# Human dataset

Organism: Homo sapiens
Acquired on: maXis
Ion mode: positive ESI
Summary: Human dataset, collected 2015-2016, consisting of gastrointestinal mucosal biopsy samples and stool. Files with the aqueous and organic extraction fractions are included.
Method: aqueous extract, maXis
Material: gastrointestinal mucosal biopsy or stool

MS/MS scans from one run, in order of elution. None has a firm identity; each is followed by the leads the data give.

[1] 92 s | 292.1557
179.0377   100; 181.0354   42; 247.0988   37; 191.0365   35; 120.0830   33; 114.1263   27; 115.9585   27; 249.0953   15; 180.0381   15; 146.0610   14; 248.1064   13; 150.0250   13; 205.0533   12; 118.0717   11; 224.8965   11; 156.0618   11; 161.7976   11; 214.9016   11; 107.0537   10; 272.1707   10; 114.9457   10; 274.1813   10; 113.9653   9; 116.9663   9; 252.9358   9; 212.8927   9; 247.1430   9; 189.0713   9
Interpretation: Ion C16H23ClN3+, likely [M+H]+ of C16H22ClN3; structure open.

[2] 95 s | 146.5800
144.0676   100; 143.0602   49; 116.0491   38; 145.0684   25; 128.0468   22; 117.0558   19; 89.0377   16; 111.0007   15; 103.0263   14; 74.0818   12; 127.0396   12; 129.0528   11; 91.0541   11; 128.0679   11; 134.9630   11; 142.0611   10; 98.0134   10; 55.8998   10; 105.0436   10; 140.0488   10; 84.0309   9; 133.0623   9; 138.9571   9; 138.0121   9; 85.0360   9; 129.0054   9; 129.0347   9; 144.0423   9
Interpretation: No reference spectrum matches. Formula: undetermined.

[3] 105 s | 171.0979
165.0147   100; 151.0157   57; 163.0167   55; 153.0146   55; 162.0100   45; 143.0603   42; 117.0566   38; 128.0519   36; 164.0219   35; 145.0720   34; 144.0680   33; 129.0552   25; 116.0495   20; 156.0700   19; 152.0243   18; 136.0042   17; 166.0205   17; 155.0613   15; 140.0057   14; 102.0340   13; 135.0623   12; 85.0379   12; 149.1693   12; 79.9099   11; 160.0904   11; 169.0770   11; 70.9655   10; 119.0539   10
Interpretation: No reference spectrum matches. Formula: undetermined.

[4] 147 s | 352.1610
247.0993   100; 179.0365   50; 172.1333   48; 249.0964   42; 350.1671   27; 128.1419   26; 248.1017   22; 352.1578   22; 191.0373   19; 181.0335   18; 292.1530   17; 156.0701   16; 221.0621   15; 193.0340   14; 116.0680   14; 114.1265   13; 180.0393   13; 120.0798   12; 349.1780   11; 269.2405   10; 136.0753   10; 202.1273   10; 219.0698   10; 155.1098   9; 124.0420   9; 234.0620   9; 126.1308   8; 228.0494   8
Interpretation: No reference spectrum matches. Formula: undetermined. Fragments with one fitting formula: 172.1333 C9H18NO2+, 128.1419 C8H18N+, 114.1265 C7H16N+.

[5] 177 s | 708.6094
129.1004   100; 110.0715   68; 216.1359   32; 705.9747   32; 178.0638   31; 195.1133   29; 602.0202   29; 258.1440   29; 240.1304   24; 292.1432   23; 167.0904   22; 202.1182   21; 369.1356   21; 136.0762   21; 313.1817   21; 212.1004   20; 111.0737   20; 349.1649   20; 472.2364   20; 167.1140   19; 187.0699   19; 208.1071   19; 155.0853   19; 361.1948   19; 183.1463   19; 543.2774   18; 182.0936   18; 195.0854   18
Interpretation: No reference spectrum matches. Formula: undetermined. Fragments with one fitting formula: 155.0853 C12H11+, 136.0762 C8H10NO+. Possible markers: 136.0762 (tyrosine immonium).

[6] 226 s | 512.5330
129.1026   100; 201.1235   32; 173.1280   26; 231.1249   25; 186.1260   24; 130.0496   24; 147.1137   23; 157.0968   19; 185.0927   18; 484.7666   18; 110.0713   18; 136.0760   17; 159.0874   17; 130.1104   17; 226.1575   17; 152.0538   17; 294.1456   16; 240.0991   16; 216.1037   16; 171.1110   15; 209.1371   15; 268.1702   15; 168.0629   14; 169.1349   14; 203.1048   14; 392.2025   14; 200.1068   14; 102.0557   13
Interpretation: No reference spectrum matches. Formula: undetermined. Fragments with one fitting formula: 136.0760 C8H10NO+, 130.0496 C5H8NO3+, 102.0557 C4H8NO2+. Possible markers: 136.0760 (tyrosine immonium).

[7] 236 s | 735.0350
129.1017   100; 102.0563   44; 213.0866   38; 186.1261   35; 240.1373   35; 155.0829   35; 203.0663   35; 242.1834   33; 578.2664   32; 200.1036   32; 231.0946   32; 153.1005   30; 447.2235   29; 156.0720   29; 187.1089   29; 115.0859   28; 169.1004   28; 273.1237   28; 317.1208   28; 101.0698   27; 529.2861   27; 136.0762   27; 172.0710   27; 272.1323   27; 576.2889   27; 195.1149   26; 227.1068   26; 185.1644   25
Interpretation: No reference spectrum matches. Formula: undetermined. Fragments with one fitting formula: 169.1004 C13H13+, 136.0762 C8H10NO+, 115.0859 C5H11N2O+, 101.0698 C4H9N2O+. Possible markers: 136.0762 (tyrosine immonium).

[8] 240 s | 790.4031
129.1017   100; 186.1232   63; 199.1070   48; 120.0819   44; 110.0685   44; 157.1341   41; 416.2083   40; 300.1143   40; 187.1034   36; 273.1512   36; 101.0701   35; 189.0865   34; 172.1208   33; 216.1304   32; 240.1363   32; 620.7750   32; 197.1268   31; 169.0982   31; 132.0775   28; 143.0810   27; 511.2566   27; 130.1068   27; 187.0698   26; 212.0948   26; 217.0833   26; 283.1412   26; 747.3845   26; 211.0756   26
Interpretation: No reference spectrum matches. Formula: undetermined. Fragments with one fitting formula: 157.1341 C8H17N2O+, 143.0810 C6H11N2O2+, 101.0701 C4H9N2O+.

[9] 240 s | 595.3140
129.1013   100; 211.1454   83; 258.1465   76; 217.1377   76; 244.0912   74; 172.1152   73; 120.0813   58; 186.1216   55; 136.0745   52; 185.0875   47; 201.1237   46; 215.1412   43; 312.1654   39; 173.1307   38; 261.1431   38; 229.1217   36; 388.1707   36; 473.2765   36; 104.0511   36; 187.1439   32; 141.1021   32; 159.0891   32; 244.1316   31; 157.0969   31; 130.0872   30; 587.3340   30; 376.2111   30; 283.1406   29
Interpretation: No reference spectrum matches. Formula: undetermined.

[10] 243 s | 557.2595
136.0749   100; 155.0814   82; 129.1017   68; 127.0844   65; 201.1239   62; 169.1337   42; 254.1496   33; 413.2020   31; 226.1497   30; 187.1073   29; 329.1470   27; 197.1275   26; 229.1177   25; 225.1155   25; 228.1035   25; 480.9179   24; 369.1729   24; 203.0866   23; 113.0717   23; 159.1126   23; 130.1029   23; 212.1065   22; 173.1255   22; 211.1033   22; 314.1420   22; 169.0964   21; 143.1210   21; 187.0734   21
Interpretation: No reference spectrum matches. Formula: undetermined. Fragments with one fitting formula: 169.1337 C9H17N2O+, 113.0717 C5H9N2O+.

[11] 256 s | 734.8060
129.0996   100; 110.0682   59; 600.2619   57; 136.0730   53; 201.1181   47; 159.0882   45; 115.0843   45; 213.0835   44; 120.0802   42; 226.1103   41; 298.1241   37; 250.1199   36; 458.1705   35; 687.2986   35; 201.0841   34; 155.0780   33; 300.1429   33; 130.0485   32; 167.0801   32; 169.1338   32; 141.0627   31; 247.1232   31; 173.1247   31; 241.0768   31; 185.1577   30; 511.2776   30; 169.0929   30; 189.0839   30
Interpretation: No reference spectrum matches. Formula: undetermined. Fragments with one fitting formula: 169.1338 C9H17N2O+.

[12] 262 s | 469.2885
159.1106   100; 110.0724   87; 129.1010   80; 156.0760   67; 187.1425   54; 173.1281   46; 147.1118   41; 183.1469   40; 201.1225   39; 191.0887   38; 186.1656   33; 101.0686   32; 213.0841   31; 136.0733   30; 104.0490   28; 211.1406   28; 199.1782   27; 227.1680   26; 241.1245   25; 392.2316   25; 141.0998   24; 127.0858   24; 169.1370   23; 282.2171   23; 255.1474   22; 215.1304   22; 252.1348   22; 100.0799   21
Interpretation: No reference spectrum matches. Formula: undetermined. Fragments with one fitting formula: 147.1118 C6H15N2O2+, 104.0490 C7H6N+.

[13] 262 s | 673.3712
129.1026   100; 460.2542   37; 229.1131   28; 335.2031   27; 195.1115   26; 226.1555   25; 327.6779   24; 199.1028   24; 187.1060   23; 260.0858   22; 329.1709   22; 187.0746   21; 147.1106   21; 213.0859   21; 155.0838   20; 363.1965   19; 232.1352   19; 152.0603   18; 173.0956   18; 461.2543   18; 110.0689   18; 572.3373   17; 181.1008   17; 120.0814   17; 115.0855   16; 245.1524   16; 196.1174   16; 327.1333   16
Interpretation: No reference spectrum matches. Formula: undetermined. Fragments with one fitting formula: 115.0855 C5H11N2O+.

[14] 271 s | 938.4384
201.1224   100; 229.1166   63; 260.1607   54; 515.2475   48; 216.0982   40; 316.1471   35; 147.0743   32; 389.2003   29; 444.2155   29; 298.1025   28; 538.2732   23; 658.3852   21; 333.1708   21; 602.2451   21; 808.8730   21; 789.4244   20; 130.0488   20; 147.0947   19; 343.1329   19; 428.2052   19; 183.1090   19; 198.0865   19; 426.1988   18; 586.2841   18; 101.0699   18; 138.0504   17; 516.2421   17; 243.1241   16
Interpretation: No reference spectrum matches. Formula: undetermined. Fragments with one fitting formula: 130.0488 C5H8NO3+, 101.0699 C4H9N2O+.

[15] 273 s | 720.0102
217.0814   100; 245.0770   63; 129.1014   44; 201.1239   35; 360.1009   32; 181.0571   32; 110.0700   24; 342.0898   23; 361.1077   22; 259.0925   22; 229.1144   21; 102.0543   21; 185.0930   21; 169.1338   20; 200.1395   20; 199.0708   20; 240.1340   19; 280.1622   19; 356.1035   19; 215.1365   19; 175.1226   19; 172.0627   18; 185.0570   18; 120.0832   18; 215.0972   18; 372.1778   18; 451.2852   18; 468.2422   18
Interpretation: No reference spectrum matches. Formula: undetermined. Fragments with one fitting formula: 169.1338 C9H17N2O+, 102.0543 C4H8NO2+.

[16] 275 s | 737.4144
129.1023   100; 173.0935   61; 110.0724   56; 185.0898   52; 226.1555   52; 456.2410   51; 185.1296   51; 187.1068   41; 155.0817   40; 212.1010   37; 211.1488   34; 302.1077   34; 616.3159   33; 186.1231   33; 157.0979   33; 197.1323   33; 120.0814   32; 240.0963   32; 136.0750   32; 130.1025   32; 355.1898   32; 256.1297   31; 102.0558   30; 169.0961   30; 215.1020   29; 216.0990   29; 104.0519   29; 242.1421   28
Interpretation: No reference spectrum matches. Formula: undetermined. Fragments with one fitting formula: 102.0558 C4H8NO2+.

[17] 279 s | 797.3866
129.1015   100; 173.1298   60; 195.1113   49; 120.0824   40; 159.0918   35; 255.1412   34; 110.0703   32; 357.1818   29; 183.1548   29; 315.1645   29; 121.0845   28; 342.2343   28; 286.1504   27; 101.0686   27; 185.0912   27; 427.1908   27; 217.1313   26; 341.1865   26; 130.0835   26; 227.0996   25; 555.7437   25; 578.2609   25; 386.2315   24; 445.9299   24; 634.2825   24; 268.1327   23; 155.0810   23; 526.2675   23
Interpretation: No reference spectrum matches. Formula: undetermined. Fragments with one fitting formula: 121.0845 C5H13O3+, 110.0703 C5H8N3+. Possible markers: 110.0703 (histidine immonium).

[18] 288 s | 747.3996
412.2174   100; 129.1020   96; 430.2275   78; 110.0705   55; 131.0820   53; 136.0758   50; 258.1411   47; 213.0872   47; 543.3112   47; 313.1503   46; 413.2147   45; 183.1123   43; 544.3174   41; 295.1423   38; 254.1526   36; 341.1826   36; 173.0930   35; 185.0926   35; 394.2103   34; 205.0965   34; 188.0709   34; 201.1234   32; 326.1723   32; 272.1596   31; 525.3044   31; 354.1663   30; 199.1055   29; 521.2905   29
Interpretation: Ion C35H55N8O10+, likely [M+H]+ of C35H54N8O10; structure open. This scan alone may not settle the call. Confidence 0.79.
Assigned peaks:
  110.0705: C5H8N3+
  131.0820: C5H11N2O2+
  136.0758: C8H10NO+
  183.1123: C9H15N2O2+
  185.0926: C8H13N2O3+
  188.0709: C11H10NO2+
  201.1234: C9H17N2O3+
  205.0965: C11H13N2O2+
  254.1526: C17H20NO+
  258.1411: C6H20N5O6+
  394.2103: C23H28N3O3+
  430.2275: C18H32N5O7+

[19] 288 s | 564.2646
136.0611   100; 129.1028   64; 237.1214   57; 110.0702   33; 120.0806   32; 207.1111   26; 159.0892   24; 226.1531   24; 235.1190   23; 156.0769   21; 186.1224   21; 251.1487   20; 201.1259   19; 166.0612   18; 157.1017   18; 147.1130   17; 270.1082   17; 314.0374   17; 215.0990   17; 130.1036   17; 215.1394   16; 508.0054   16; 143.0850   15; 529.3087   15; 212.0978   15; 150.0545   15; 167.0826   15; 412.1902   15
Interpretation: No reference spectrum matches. Formula: undetermined. Fragments with one fitting formula: 157.1017 C12H13+, 143.0850 C11H11+.
